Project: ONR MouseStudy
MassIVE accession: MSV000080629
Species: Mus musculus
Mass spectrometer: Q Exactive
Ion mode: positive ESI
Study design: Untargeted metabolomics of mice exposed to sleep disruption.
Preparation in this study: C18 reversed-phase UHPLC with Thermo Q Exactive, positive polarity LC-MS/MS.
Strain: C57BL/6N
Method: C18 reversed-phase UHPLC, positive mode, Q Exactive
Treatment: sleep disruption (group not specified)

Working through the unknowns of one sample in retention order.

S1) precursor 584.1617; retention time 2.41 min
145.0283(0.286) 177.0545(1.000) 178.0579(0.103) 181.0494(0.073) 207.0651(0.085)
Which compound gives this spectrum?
Tentative composition C25H30NO15+. Estimated probability 0.87.
Fragment ions: 207.0651: C11H11O4+ | 181.0494: C9H9O4+ | 177.0545: C10H9O3+ | 145.0283: C9H5O2+
Structure candidates for C25H26O15 [M+NH4]+, most likely first: 0.09 COc1cc(C=CC(=O)OC(C(=O)O)C(O)C(O)C(OC(=O)c2cc(OC)c(O)c(OC)c2)C(=O)O)ccc1O (in silico) | 0.04 COc1cc(C=CC(=O)OC(C(O)C(=O)O)C(O)C(OC(=O)c2cc(OC)c(O)c(OC)c2)C(=O)O)ccc1O (in silico) | 0.87 none of these

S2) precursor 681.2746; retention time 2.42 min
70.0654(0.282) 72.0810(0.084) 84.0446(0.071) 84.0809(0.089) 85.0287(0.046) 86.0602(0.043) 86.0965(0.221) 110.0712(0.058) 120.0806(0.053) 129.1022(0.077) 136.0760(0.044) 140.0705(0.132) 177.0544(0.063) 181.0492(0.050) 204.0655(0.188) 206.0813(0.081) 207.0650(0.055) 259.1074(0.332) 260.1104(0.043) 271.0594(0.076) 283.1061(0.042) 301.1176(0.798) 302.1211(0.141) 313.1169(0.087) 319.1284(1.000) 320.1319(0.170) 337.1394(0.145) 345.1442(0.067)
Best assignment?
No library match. No confident formula. Fragments with one fitting formula: 120.0806 C8H10N+, 110.0712 C5H8N3+, 86.0965 C5H12N+, 84.0809 C5H10N+, 84.0446 C4H6NO+, 72.0810 C4H10N+, 70.0654 C4H8N+. Possible markers: 86.0965 (leucine or isoleucine immonium), 70.0654 (proline immonium).

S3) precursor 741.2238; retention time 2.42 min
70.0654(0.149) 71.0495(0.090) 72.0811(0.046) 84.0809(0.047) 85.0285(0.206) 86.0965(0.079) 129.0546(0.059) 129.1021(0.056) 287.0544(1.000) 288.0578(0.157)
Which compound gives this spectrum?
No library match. No confident formula. Fragments with one fitting formula: 86.0965 C5H12N+, 85.0285 C4H5O2+, 71.0495 C4H7O+, 70.0654 C4H8N+.

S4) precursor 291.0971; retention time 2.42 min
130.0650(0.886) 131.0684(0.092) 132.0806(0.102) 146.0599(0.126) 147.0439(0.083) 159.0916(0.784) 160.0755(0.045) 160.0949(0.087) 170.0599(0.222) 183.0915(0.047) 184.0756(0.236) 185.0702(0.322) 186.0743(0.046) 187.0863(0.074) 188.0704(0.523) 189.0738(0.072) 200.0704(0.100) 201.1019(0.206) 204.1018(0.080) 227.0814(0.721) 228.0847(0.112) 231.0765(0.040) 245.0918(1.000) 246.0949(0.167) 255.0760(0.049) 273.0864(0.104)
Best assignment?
[M+H]+ of C14H14N2O5; best candidate, uncertain: Malonyltryptophan, O=C(O)CC(=O)NC(Cc1c[nH]c2ccccc12)C(=O)O. Estimated probability 0.67.
Fragment ions: 273.0864: C14H13N2O4+ loss of H2O | 255.0760: C14H11N2O3+ loss of 2 H2O | 245.0918: C13H13N2O3+ loss of CH2O2 | 231.0765: C12H11N2O3+ loss of C2H4O2 | 227.0814: C13H11N2O2+ loss of CH2O2 + H2O | 204.1018: C12H14NO2+ loss of C2HNO3 | 201.1019: C12H13N2O+ loss of C2H2O4 | 200.0704: C12H10NO2+ loss of C2H5NO3 | 188.0704: C11H10NO2+ loss of C3H5NO3 | 187.0863: C11H11N2O+ loss of C3H4O4 | 185.0702: C11H9N2O+ loss of C3H6O4 | 184.0756: C12H10NO+ loss of C2H5NO4 | 183.0915: C12H11N2+ loss of C2H4O5 | 170.0599: C11H8NO+ loss of C3H7NO4 | 160.0755: C10H10NO+ loss of C4H5NO4 | 159.0916: C10H11N2+ loss of C4H4O5 | 147.0439: C9H7O2+ loss of C5H8N2O3 | 146.0599: C9H8NO+ loss of C5H7NO4 | 132.0806: C9H10N+ loss of C5H5NO5 | 130.0650: C9H8N+ loss of C5H7NO5
Structure candidates for C14H14N2O5 [M+H]+, most likely first: 0.67 Malonyltryptophan, O=C(O)CC(=O)NC(Cc1c[nH]c2ccccc12)C(=O)O | 0.33 none of these

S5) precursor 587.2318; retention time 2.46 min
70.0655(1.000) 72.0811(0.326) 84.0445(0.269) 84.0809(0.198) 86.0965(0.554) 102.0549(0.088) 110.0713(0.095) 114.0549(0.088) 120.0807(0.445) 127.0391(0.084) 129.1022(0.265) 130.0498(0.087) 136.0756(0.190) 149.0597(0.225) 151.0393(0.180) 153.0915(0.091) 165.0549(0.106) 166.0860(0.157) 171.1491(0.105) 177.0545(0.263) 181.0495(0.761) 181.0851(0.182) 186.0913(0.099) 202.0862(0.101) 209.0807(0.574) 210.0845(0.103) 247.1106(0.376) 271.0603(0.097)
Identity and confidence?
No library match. No confident formula. Fragments with one fitting formula: 130.0498 C5H8NO3+, 127.0391 C6H7O3+, 120.0807 C8H10N+, 114.0549 C5H8NO2+, 102.0549 C4H8NO2+, 86.0965 C5H12N+, 84.0809 C5H10N+, 84.0445 C4H6NO+, 72.0811 C4H10N+, 70.0655 C4H8N+. Possible markers: 120.0807 (phenylalanine immonium), 86.0965 (leucine or isoleucine immonium), 84.0809 (lysine or pipecolate immonium).

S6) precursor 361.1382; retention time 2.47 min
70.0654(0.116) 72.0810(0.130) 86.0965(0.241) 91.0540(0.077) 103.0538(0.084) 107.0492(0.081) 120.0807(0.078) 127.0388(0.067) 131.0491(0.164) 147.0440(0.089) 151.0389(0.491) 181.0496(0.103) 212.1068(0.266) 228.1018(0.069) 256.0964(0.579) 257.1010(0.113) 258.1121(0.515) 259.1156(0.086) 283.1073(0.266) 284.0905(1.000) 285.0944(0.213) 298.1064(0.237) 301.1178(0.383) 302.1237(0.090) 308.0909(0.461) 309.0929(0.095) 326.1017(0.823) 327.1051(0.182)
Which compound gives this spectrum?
Tentative composition C18H21N2O6+. This spectrum alone may not be enough to confirm it. Estimated probability 0.56.
Fragment ions: 326.1017: C18H16NO5+ loss of H2O + NH3 | 308.0909: C18H14NO4+ loss of 2 H2O + NH3 | 301.1178: C16H17N2O4+ loss of C2H4O2 | 298.1064: C17H16NO4+ loss of CH5NO2 | 284.0905: C16H14NO4+ loss of C2H7NO2 | 283.1073: C16H15N2O3+ loss of C2H6O3 | 258.1121: C15H16NO3+ loss of C3H5NO3 | 256.0964: C15H14NO3+ loss of C3H7NO3 | 228.1018: C14H14NO2+ loss of C4H7NO4 | 212.1068: C14H14NO+ loss of C4H7NO5 | 181.0496: C9H9O4+ loss of C9H12N2O2 | 151.0389: C8H7O3+ | 147.0440: C9H7O2+ | 131.0491: C9H7O+ | 127.0388: C6H7O3+ | 120.0807: C8H10N+ | 107.0492: C7H7O+ | 103.0538: C8H7+ | 91.0540: C7H7+ | 86.0965: C5H12N+ | 72.0810: C4H10N+ | 70.0654: C4H8N+

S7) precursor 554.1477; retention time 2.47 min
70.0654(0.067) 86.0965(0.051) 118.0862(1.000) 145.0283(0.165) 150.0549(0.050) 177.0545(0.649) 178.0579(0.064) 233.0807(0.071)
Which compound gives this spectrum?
Tentative composition C24H28NO14+. Estimated probability 0.60.
Fragment ions: 233.0807: C13H13O4+ | 177.0545: C10H9O3+ | 150.0549: C8H8NO2+ | 145.0283: C9H5O2+

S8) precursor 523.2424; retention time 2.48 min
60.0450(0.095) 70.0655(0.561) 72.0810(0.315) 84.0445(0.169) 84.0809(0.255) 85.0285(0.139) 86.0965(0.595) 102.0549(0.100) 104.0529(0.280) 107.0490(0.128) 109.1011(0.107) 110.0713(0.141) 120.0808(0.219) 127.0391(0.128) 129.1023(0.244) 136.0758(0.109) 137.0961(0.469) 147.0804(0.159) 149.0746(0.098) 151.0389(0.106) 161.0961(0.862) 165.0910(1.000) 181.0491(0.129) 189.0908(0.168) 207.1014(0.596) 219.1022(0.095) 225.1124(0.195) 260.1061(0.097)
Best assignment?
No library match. Ranked ion formulas (unconfirmed): C29H35N2O7+ 0.13. Fragments with one fitting formula: 136.0758 C8H10NO+, 127.0391 C6H7O3+, 120.0808 C8H10N+, 109.1011 C8H13+, 102.0549 C4H8NO2+, 86.0965 C5H12N+, 85.0285 C4H5O2+, 84.0809 C5H10N+, 84.0445 C4H6NO+, 72.0810 C4H10N+, 70.0655 C4H8N+, 60.0450 C2H6NO+. Possible markers: 120.0808 (phenylalanine immonium), 86.0965 (leucine or isoleucine immonium), 84.0809 (lysine or pipecolate immonium).

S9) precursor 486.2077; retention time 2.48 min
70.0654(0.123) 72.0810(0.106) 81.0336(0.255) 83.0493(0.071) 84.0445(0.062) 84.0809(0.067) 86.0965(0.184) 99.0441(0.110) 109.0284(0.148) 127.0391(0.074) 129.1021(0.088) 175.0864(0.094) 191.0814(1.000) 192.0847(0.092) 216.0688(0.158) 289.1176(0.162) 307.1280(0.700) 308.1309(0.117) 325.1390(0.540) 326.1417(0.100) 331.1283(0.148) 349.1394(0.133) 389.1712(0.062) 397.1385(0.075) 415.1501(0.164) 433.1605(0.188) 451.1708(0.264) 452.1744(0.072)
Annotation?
C21H32N3O10+; most likely C21H28N2O10 as [M+NH4]+. No structure assigned. Estimated probability 0.73.
Fragment ions: 451.1708: C21H27N2O9+ loss of H2O + NH3 | 433.1605: C21H25N2O8+ loss of 2 H2O + NH3 | 415.1501: C21H23N2O7+ loss of H9NO3 | 397.1385: C21H21N2O6+ loss of H11NO4 | 389.1712: C20H25N2O6+ loss of CH7NO4 | 349.1394: C17H21N2O6+ loss of C4H11NO4 | 325.1390: C15H21N2O6+ loss of C6H11NO4 | 307.1280: C15H19N2O5+ loss of C6H13NO5 | 289.1176: C15H17N2O4+ loss of C6H15NO6 | 216.0688: C15H8N2+• | 191.0814: C10H11N2O2+ | 175.0864: C10H11N2O+ | 129.1021: C6H13N2O+ | 127.0391: C6H7O3+ | 109.0284: C6H5O2+ | 99.0441: C5H7O2+ | 86.0965: C5H12N+ | 84.0809: C5H10N+ | 84.0445: C4H6NO+ | 83.0493: C5H7O+ | 81.0336: C5H5O+ | 72.0810: C4H10N+ | 70.0654: C4H8N+

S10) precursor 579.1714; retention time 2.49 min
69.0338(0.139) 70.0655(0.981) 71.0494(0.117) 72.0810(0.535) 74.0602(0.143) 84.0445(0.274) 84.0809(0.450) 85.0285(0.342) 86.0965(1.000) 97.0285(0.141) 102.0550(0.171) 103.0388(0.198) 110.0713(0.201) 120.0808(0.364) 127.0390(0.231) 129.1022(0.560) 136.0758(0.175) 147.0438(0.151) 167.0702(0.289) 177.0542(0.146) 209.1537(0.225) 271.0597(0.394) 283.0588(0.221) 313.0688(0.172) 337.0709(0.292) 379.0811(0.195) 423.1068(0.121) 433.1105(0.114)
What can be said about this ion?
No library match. No confident formula. Fragments with one fitting formula: 136.0758 C8H10NO+, 127.0390 C6H7O3+, 120.0808 C8H10N+, 103.0388 C4H7O3+, 102.0550 C4H8NO2+, 86.0965 C5H12N+, 85.0285 C4H5O2+, 84.0809 C5H10N+, 84.0445 C4H6NO+, 74.0602 C3H8NO+, 72.0810 C4H10N+, 71.0494 C4H7O+, 70.0655 C4H8N+, 69.0338 C4H5O+. Possible markers: 136.0758 (tyrosine immonium), 120.0808 (phenylalanine immonium), 86.0965 (leucine or isoleucine immonium).

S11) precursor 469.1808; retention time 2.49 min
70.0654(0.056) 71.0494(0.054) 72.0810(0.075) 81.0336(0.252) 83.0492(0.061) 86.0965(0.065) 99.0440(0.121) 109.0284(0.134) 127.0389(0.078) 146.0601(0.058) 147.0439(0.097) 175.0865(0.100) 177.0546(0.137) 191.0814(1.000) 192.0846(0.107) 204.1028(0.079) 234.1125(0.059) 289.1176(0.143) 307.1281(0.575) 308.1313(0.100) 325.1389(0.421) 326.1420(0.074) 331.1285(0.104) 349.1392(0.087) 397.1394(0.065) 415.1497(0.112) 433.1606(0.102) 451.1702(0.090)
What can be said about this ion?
Tentative composition C21H29N2O10+. Estimated probability 0.54.
Fragment ions: 451.1702: C21H27N2O9+ loss of H2O | 433.1606: C21H25N2O8+ loss of 2 H2O | 415.1497: C21H23N2O7+ loss of 3 H2O | 397.1394: C21H21N2O6+ loss of H8O4 | 349.1392: C17H21N2O6+ loss of C4H8O4 | 331.1285: C17H19N2O5+ loss of C4H10O5 | 325.1389: C15H21N2O6+ loss of C6H8O4 | 307.1281: C15H19N2O5+ loss of C6H10O5 | 289.1176: C15H17N2O4+ loss of C6H12O6 | 234.1125: C13H16NO3+ | 204.1028: C12H14NO2+ | 191.0814: C10H11N2O2+ | 177.0546: C10H9O3+ | 175.0865: C10H11N2O+ | 147.0439: C9H7O2+ | 146.0601: C9H8NO+ | 127.0389: C6H7O3+ | 109.0284: C6H5O2+ | 99.0440: C5H7O2+ | 86.0965: C5H12N+ | 83.0492: C5H7O+ | 81.0336: C5H5O+ | 72.0810: C4H10N+ | 71.0494: C4H7O+ | 70.0654: C4H8N+

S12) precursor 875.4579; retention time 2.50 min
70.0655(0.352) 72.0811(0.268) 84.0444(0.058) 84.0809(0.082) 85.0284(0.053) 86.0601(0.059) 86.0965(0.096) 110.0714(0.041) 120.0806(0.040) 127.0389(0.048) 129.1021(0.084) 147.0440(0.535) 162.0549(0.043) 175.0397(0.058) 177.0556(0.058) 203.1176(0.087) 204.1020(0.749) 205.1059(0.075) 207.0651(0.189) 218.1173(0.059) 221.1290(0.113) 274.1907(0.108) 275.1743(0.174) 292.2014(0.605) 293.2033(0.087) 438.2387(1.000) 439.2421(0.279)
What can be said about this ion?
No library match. No confident formula. Fragments with one fitting formula: 86.0965 C5H12N+, 86.0601 C4H8NO+, 85.0284 C4H5O2+, 84.0809 C5H10N+, 84.0444 C4H6NO+, 72.0811 C4H10N+, 70.0655 C4H8N+. Possible markers: 70.0655 (proline immonium).

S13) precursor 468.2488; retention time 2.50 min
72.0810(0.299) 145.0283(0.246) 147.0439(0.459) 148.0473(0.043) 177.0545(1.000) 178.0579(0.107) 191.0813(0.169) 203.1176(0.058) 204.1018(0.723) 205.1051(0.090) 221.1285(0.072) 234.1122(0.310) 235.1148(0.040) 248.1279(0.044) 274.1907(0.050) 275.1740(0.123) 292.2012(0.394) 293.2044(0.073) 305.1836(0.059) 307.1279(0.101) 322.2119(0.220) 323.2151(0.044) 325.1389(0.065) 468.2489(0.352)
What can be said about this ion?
[M+H]+ of C26H33N3O5; a weak lead is COc1cc(C=CC(=O)NCCCCN(CCCN)C(=O)C=Cc2ccc(O)cc2)ccc1O or something close to it. Likely class: Cinnamic acids and derivatives. Estimated probability 0.53.
Fragment ions: 468.2489: C26H34N3O5+ precursor | 322.2119: C17H28N3O3+ loss of C9H6O2 | 307.1279: C15H19N2O5+ loss of C11H15N | 292.2012: C16H26N3O2+ loss of C10H8O3 | 275.1740: C16H23N2O2+ loss of C10H11NO3 | 274.1907: C16H24N3O+ loss of C10H10O4 | 248.1279: C14H18NO3+ | 234.1122: C13H16NO3+ | 221.1285: C12H17N2O2+ | 204.1018: C12H14NO2+ | 203.1176: C12H15N2O+ | 191.0813: C10H11N2O2+ | 177.0545: C10H9O3+ | 147.0439: C9H7O2+ | 145.0283: C9H5O2+ | 72.0810: C4H10N+
Structure candidates for C26H33N3O5 [M+H]+, most likely first: 0.12 COc1cc(C=CC(=O)NCCCCN(CCCN)C(=O)C=Cc2ccc(O)cc2)ccc1O | 0.11 COc1cc(C=CC(=O)NCCCCNCCCNC(=O)C=Cc2ccc(O)cc2)ccc1O | 0.10 COc1cc(C=CC(=O)N(CCCCN)CCCNC(=O)C=Cc2ccc(O)cc2)ccc1O | 0.05 COc1cc(C=CC(=O)NCCCNCCCCNC(=O)C=Cc2ccc(O)cc2)ccc1O | 0.62 none of these

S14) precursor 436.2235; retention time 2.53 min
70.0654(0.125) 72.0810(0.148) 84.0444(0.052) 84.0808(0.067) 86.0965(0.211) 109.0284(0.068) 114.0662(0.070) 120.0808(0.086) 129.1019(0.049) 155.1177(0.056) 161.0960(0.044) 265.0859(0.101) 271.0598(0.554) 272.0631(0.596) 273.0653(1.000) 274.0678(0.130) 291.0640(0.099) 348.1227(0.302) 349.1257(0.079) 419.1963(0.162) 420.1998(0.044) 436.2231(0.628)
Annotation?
Tentative composition C25H30N3O4+. This scan alone may not settle the call.

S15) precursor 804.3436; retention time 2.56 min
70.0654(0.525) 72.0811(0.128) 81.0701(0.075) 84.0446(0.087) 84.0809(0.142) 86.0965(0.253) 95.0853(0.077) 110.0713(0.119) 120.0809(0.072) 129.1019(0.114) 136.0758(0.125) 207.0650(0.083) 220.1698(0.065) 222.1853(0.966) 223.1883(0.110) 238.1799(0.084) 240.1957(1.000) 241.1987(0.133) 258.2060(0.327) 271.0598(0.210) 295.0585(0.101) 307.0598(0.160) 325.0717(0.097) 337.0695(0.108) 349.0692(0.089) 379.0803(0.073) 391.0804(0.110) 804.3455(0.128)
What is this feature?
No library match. No confident formula. Fragments with one fitting formula: 136.0758 C8H10NO+, 120.0809 C8H10N+, 95.0853 C7H11+, 86.0965 C5H12N+, 84.0809 C5H10N+, 84.0446 C4H6NO+, 81.0701 C6H9+, 72.0811 C4H10N+, 70.0654 C4H8N+. Possible markers: 86.0965 (leucine or isoleucine immonium), 70.0654 (proline immonium).

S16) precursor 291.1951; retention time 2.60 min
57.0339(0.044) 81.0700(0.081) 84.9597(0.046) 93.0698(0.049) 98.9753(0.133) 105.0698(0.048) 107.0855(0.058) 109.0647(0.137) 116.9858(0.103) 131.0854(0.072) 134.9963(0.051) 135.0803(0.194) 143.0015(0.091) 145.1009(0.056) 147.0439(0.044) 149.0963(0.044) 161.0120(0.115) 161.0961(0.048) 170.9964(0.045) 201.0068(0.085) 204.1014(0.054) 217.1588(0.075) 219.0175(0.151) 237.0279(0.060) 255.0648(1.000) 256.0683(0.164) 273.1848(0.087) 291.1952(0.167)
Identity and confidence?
The ion is C18H27O3+. This scan alone may not settle the call. Some main peaks are unassigned, so the spectrum may be mixed.

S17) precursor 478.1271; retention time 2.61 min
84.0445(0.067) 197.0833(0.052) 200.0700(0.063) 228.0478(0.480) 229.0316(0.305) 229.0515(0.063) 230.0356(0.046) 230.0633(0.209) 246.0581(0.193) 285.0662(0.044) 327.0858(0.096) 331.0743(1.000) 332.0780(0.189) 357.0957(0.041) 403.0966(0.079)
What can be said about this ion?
[M+H]+ of C21H23N3O8S; a weak lead is CC1=C(SCC(NC(=O)CCC(N)C(=O)O)C(=O)NCC(=O)O)C(=O)c2ccccc2C1=O or something close to it. Likely class: Carboxylic acids and derivatives. Estimated probability 0.52.
Fragment ions: 403.0966: C19H19N2O6S+ loss of C2H5NO2 | 357.0957: C19H17O7+ loss of C2H7N3OS | 331.0743: C16H15N2O4S+ loss of C5H9NO4 | 246.0581: C13H12NO2S+ | 230.0633: C13H12NOS+ | 229.0316: C13H9O2S+ | 228.0478: C13H10NOS+ | 84.0445: C4H6NO+
Structure candidates for C21H23N3O8S [M+H]+, most likely first: 0.41 CC1=C(SCC(NC(=O)CCC(N)C(=O)O)C(=O)NCC(=O)O)C(=O)c2ccccc2C1=O | 0.14 CC1=C(SCC(NC(=O)C(N)CCC(=O)O)C(=O)NCC(=O)O)C(=O)c2ccccc2C1=O | 0.03 NC(CCC(=O)NC(CSCC1=CC(=O)c2ccccc2C1=O)C(=O)NCC(=O)O)C(=O)O (in silico) | 0.42 none of these

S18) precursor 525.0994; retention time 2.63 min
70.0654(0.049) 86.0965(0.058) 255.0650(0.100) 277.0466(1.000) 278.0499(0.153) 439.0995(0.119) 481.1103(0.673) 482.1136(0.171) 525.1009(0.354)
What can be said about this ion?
Likely Malonyldaidzin, O=C(O)CC(=O)OCC1OC(Oc2ccc3c(=O)c(-c4ccc(O)cc4)coc3c2)C(O)C(O)C1O or a close isomer (C24H22O12, [M+Na]+). Estimated probability 0.83.
Fragment ions: 525.1009: C24H22NaO12+ precursor | 481.1103: C23H22NaO10+ loss of CO2 | 439.0995: C21H20NaO9+ loss of C3H2O3 | 277.0466: C15H10NaO4+ | 255.0650: C15H11O4+
Structure candidates for C24H22O12 [M+Na]+, most likely first: 0.43 Malonyldaidzin, O=C(O)CC(=O)OCC1OC(Oc2ccc3c(=O)c(-c4ccc(O)cc4)coc3c2)C(O)C(O)C1O | 0.07 O=C(O)CC(=O)OCC1OC(Oc2cc(O)c3c(=O)c(-c4ccccc4)coc3c2)C(O)C(O)C1O | 0.50 none of these

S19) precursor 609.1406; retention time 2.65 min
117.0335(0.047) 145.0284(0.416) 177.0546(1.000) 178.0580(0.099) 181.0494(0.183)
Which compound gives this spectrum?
Tentative composition C27H29O16+. Estimated probability 0.73.
Fragment ions: 181.0494: C9H9O4+ | 177.0546: C10H9O3+ | 145.0284: C9H5O2+ | 117.0335: C8H5O+
